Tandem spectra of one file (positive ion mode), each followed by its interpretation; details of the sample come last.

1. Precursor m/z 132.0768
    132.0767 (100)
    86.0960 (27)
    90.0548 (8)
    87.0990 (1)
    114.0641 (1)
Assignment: Ion formula C4H10N3O2+; adduct and structure open. RT = 0.3 min

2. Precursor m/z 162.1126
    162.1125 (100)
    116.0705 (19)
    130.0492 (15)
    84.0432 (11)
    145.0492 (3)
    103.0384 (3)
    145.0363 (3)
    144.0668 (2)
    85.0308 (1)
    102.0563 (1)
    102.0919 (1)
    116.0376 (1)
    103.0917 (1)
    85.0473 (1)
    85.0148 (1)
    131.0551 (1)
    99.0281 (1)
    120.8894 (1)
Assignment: Tentative composition C7H16NO3+. This ion alone may not settle the call. RT = 0.3 min

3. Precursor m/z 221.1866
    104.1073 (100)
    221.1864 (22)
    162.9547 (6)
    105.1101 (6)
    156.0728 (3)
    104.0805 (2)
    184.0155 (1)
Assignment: Tentative composition C10H25N2O3+. RT = 0.3 min.
Assigned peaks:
- 221.1864 = precursor
- 104.1073 = C5H14NO+ loss of C5H11NO2

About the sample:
Source: Mus musculus
Acquired on: maXis
Study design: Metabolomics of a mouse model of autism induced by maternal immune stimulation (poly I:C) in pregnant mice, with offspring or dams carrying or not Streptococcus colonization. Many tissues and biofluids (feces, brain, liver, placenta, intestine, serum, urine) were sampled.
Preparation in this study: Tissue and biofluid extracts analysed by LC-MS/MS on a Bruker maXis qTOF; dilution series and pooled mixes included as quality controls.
Treatment: saline, no Streptococcus
Material: fetal liver
Project: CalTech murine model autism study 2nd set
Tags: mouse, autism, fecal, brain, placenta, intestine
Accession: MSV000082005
